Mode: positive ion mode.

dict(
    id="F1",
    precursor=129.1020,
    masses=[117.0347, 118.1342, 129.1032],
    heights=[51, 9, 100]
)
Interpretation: Tentative composition C6H13N2O+. This scan alone may not settle the call. Eluted at 5.8 min.

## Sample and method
Species: Pan troglodytes
Mass spectrometer: maXis
Preparation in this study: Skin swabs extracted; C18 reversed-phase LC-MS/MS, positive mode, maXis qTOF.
Material: skin swab
Method: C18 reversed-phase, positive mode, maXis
Dataset: Skin of the Hadza - C18-LC-MS/MS Positive Polarity
